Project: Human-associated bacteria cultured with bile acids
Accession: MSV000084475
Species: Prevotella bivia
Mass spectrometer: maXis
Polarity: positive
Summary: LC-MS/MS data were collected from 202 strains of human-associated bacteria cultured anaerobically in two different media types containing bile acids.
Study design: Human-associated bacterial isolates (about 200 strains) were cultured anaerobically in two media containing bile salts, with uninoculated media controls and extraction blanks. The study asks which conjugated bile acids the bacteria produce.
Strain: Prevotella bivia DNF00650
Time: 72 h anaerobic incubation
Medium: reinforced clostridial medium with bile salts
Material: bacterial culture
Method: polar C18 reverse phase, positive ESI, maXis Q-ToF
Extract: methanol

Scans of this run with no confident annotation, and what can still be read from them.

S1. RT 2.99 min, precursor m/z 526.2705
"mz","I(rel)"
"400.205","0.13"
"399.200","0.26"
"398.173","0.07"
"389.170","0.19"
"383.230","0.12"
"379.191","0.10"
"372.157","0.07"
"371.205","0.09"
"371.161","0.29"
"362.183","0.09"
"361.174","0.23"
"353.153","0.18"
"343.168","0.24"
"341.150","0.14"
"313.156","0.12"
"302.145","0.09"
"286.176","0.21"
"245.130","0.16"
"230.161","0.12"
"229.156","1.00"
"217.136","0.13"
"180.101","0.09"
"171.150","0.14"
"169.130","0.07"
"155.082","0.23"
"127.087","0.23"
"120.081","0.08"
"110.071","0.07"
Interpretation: Fragments with one fitting formula: 171.150 C9H19N2O+, 127.087 C6H11N2O+, 120.081 C8H10N+. No formula scored well. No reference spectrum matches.

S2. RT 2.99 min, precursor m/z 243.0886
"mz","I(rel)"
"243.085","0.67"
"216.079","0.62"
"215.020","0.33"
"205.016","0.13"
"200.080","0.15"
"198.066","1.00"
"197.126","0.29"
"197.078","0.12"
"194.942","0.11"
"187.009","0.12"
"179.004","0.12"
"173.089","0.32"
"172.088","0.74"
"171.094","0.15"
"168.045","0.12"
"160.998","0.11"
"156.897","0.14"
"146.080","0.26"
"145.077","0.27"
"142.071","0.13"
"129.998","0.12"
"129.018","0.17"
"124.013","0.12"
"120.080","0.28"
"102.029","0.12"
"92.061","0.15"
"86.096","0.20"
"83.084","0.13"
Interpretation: Fragments with one fitting formula: 120.080 C8H10N+, 86.096 C5H12N+. Possible markers: 120.080 (phenylalanine immonium), 86.096 (leucine or isoleucine immonium). No formula scored well. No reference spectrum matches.

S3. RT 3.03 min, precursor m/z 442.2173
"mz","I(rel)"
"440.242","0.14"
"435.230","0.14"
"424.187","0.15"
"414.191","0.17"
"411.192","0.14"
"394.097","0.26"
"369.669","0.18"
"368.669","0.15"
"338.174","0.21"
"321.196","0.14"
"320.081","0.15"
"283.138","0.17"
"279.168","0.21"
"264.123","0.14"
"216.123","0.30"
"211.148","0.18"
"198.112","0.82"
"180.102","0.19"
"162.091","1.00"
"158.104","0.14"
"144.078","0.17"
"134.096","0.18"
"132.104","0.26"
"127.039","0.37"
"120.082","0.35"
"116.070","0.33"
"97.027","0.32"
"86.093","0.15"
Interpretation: Fragments with one fitting formula: 134.096 C9H12N+, 116.070 C5H10NO2+. No formula scored well. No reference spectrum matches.

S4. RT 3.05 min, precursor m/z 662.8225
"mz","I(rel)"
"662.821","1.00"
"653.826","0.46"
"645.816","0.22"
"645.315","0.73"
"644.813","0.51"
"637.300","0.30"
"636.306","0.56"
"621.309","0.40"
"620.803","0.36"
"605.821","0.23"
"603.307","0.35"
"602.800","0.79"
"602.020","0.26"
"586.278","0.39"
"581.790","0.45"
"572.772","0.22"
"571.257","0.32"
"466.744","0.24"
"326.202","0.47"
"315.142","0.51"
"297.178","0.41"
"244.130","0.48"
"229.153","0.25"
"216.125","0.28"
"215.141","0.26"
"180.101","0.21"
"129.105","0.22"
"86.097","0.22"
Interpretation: Losses from the precursor: H2O to 644.813, C2H4O2 to 602.800. Fragments with one fitting formula: 86.097 C5H12N+. Possible markers: 86.097 (leucine or isoleucine immonium). No formula scored well. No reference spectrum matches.

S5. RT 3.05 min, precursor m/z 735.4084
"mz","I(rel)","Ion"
"523.256","0.25","C28H35N4O6+"
"408.195","0.22","C28H26NO2+"
"363.178","0.10",""
"361.200","0.12",""
"360.197","0.60","C24H26NO2+"
"358.217","0.12",""
"331.206","0.20","C24H27O+"
"326.204","0.12","C11H28N5O6+"
"310.210","0.12",""
"263.141","0.23","C17H17N3+•"
"262.096","0.11","C16H12N3O+"
"261.123","0.13","C14H17N2O3+"
"245.128","0.91","C14H17N2O2+"
"233.130","0.17",""
"230.113","0.11","C9H16N3O4+"
"217.135","1.00","C13H17N2O+"
"214.129","0.13",""
"213.161","0.44",""
"213.124","0.88","C10H17N2O3+"
"211.148","0.14","C16H19+"
"200.140","0.13","C9H18N3O2+"
"197.131","0.13",""
"183.152","0.16",""
"136.075","0.40",""
"117.072","0.11",""
"116.070","0.23","C5H10NO2+"
"86.098","0.11",""
"84.043","0.14",""
Interpretation: [M+H]+ of C39H54N6O8; a weak lead is CC(C)CC(N)C(=O)NC(C(=O)NC(Cc1ccc(O)cc1)C(=O)N1CCCC1C(=O)NC(Cc1ccccc1)C(=O)N1CCCC1C(=O)O)C(C)C or something close to it. Class: Polypeptides.
Structure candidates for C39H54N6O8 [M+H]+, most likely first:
  CC(C)CC(N)C(=O)NC(C(=O)NC(Cc1ccc(O)cc1)C(=O)N1CCCC1C(=O)NC(Cc1ccccc1)C(=O)N1CCCC1C(=O)O)C(C)C, p=38%
  CCC(C)C(NC(=O)C(N)C(C)C)C(=O)NC(Cc1ccc(O)cc1)C(=O)N1CCCC1C(=O)NC(Cc1ccccc1)C(=O)N1CCCC1C(=O)O (in silico), p=3%
  other, p=59%

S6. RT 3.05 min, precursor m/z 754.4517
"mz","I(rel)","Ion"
"754.446","0.10","precursor"
"670.365","0.05",""
"600.767","0.05",""
"576.077","0.05",""
"546.268","0.08","C25H36N7O7+"
"492.317","0.10",""
"421.263","0.05",""
"395.263","0.06",""
"367.269","0.06",""
"361.194","0.28",""
"360.193","1.00",""
"344.185","0.06",""
"321.048","0.05",""
"297.203","0.05",""
"296.197","0.30","C15H26N3O3+"
"268.164","0.06",""
"264.140","0.06","C7H18N7O4+"
"263.140","0.40","C14H19N2O3+"
"246.125","0.05",""
"231.149","0.06","C14H19N2O+"
"215.139","0.08","C10H19N2O3+"
"211.145","0.06","C11H19N2O2+"
"198.131","0.05",""
"197.127","0.25",""
"175.090","0.06",""
"169.136","0.07",""
"86.097","0.15","C5H12N+"
"84.080","0.06","C5H10N+"
Interpretation: Likely formula C39H59N7O8 ([M+H]+, ion C39H60N7O8+). Class: Polypeptides.
Structure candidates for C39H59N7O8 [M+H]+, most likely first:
  CC(C)C(N)C(=O)N1CCCC1C(=O)NC(C(=O)NC(C(=O)N1CCCC1C(=O)N1CCCC1C(=O)NC(Cc1ccccc1)C(=O)O)C(C)C)C(C)C (in silico), p=19%
  CC(C)C(NC(=O)C1CCCN1)C(=O)NC(C(=O)NC(C(=O)N1CCCC1C(=O)N1CCCC1C(=O)NC(Cc1ccccc1)C(=O)O)C(C)C)C(C)C (in silico), p=3%
  other, p=78%

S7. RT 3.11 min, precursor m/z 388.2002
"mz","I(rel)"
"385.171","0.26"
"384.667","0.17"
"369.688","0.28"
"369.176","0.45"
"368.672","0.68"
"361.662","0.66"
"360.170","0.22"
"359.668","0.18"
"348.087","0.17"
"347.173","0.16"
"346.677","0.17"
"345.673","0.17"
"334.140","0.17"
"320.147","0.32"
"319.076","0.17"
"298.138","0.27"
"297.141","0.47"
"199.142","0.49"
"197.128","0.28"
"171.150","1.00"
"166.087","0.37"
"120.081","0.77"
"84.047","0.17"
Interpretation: Losses from the precursor: C2H4 to 360.170. Fragments with one fitting formula: 166.087 C9H12NO2+, 120.081 C8H10N+. Possible markers: 120.081 (phenylalanine immonium). No formula scored well. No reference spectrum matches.

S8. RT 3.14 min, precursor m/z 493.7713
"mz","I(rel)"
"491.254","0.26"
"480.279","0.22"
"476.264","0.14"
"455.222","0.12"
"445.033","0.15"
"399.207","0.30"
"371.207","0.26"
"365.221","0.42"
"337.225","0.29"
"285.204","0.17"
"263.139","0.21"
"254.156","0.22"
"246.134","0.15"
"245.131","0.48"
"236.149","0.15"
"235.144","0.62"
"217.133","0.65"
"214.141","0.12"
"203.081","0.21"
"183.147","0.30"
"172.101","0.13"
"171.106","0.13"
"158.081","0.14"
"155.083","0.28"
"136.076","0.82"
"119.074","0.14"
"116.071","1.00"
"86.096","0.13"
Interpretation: Fragments with one fitting formula: 158.081 C7H12NO3+, 136.076 C8H10NO+, 116.071 C5H10NO2+, 86.096 C5H12N+. Possible markers: 136.076 (tyrosine immonium). No formula scored well. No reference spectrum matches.

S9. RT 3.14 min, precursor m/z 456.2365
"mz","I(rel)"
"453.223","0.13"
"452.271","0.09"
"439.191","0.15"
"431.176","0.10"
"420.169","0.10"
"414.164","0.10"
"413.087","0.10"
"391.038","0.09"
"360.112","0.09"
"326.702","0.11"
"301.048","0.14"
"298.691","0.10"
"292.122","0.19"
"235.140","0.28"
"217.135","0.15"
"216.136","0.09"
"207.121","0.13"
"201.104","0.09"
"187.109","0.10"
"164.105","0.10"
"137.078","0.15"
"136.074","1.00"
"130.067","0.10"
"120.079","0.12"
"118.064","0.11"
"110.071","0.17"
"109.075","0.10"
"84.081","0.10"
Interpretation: Fragments with one fitting formula: 118.064 C8H8N+, 109.075 C6H9N2+, 84.081 C5H10N+. No formula scored well. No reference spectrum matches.

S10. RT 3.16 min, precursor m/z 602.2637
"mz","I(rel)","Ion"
"527.799","0.08",""
"507.245","0.13","C28H35N4O3S+ (CH5NO4 lost)"
"459.199","0.08",""
"383.268","0.10","C24H35N2O2+"
"380.148","0.08",""
"376.155","0.09",""
"360.192","0.13",""
"342.147","0.09",""
"340.130","0.27",""
"297.168","0.09",""
"296.203","0.10",""
"263.138","0.18","C14H19N2O3+"
"258.110","0.09",""
"257.102","0.12","C12H17O6+"
"245.129","0.35","C14H17N2O2+"
"243.074","0.12","C5H15N4O5S+"
"229.163","0.09","C13H25OS+"
"217.133","1.00","C13H17N2O+"
"217.076","0.09",""
"215.083","0.08",""
"197.095","0.10",""
"167.082","0.20","C8H11N2O2+"
"155.077","0.08",""
"129.102","0.14","C6H13N2O+"
"120.082","0.17","C8H10N+"
"116.072","0.28",""
"102.056","0.09","C4H8NO2+"
"86.095","0.10",""
Interpretation: Likely formula C29H39N5O7S ([M+H]+, ion C29H40N5O7S+). This scan alone may not settle the call.
Structure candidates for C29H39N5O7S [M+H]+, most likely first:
  CSCCC(NC(=O)C1CCC(=O)N1)C(=O)N1CCCC1C(=O)NC(Cc1ccccc1)C(=O)N1CCCC1C(=O)O (in silico), p=20%
  other, p=80%

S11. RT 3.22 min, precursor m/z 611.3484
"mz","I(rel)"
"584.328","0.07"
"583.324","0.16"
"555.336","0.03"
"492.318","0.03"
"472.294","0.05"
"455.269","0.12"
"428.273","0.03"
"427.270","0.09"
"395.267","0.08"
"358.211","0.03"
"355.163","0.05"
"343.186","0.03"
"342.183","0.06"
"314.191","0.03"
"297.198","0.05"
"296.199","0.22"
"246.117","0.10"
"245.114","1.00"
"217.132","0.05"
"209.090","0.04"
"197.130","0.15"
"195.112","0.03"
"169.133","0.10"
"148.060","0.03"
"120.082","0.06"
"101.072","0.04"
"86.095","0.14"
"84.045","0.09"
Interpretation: Fragments with one fitting formula: 86.095 C5H12N+, 84.045 C4H6NO+. No formula scored well. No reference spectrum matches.

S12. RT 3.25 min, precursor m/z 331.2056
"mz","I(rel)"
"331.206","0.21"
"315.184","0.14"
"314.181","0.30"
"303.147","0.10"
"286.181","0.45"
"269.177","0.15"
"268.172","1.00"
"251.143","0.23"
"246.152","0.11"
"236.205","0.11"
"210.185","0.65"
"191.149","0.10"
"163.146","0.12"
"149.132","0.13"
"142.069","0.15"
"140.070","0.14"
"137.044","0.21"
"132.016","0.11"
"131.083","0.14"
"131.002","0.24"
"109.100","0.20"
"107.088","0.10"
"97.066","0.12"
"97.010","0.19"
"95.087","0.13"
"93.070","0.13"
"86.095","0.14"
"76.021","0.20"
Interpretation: Fragments with one fitting formula: 149.132 C11H17+, 93.070 C7H9+. No formula scored well. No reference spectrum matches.

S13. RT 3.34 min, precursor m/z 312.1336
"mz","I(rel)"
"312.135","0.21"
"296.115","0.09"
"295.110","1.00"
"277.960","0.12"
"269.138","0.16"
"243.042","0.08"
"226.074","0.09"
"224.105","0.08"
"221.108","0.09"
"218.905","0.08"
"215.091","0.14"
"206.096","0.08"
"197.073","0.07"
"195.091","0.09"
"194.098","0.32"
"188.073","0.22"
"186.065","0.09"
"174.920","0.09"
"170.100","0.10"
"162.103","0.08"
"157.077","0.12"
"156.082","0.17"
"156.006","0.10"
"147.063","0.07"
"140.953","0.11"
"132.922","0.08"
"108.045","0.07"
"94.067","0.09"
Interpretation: Ion formula C17H18N3O3+; adduct and structure open. This scan alone may not settle the call.

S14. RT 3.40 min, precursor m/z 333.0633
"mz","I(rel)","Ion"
"333.063","1.00","precursor"
"313.113","0.04",""
"305.004","0.04",""
"300.119","0.04",""
"277.012","0.03",""
"267.153","0.04",""
"255.110","0.03",""
"243.073","0.03","C11H12N2NaO3+ (CH2N2OS lost)"
"242.952","0.03",""
"240.005","0.06","C6H7N3NaO4S+ (C6H7N lost)"
"224.070","0.03",""
"222.067","0.03",""
"214.916","0.05",""
"214.082","0.05","C8H12N3O4+"
"189.071","0.03","C10H14NaS+"
"166.033","0.04","C8H8NOS+"
"146.939","0.03",""
"140.017","0.03","C6H6NOS+"
"134.100","0.03",""
"132.070","0.04",""
"131.068","0.09",""
"131.003","0.04",""
"130.065","0.35","C9H8N+"
"128.071","0.05","C6H10NO2+"
"128.055","0.03",""
"127.051","0.03","C5H7N2O2+"
"109.049","0.03",""
"92.050","0.03","C6H6N+"
Interpretation: [M+Na]+ of C12H14N4O4S; a weak lead is Sulfadimethoxine, COc1cc(NS(=O)(=O)c2ccc(N)cc2)nc(OC)n1 or something close to it. This ion alone may not settle the call.

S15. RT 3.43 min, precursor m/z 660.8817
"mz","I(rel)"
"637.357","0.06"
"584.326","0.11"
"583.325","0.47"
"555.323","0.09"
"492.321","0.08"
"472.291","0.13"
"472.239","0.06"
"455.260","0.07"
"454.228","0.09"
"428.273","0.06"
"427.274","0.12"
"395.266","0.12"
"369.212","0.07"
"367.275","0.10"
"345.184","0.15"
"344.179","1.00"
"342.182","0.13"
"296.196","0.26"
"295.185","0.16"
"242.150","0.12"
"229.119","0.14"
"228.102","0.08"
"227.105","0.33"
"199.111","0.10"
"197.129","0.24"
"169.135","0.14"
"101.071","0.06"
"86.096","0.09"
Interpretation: Fragments with one fitting formula: 169.135 C9H17N2O+, 101.071 C4H9N2O+, 86.096 C5H12N+. No formula scored well. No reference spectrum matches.

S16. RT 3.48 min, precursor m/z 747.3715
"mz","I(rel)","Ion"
"638.360","0.04",""
"608.233","0.03",""
"470.256","0.03",""
"469.248","0.12","C30H33N2O3+"
"456.263","0.05",""
"455.260","0.03",""
"441.249","0.05",""
"381.716","0.06",""
"377.186","0.06",""
"376.183","0.26",""
"373.200","0.04",""
"372.190","0.05",""
"346.214","0.03",""
"342.190","0.03",""
"325.193","0.03",""
"262.125","0.08",""
"261.124","0.54","C14H17N2O3+"
"245.114","0.09",""
"234.129","0.17",""
"233.129","1.00","C13H17N2O2+"
"226.089","0.03",""
"198.129","0.03",""
"197.132","0.03",""
"169.135","0.04",""
"136.076","0.09","C8H10NO+"
"120.079","0.05",""
"116.069","0.08",""
"86.095","0.19",""
Interpretation: Likely formula C39H50N6O9 ([M+H]+, ion C39H51N6O9+).

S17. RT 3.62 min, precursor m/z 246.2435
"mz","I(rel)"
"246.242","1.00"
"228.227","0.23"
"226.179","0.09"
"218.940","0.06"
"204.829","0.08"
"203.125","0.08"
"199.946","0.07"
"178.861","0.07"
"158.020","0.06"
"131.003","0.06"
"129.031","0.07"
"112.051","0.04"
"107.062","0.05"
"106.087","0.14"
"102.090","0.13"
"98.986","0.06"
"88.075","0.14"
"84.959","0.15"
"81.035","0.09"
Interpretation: Ion formula C14H32NO2+; adduct and structure open. This scan alone may not settle the call.

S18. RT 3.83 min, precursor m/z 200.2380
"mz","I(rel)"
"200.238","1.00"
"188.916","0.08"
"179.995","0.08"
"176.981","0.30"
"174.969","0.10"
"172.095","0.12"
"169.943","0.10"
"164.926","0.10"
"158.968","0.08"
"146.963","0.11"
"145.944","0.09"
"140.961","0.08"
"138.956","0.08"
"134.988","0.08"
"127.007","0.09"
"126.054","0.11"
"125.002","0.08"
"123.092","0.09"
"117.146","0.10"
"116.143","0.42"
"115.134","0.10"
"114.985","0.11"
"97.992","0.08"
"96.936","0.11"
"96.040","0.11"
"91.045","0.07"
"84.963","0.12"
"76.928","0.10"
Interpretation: Tentative composition C13H30N+.

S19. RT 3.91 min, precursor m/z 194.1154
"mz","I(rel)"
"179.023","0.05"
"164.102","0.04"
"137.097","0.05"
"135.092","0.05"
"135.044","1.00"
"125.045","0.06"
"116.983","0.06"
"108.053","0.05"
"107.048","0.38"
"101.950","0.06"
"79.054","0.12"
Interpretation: Fragments with one fitting formula: 135.092 C8H11N2+, 79.054 C6H7+. No formula scored well. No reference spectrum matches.
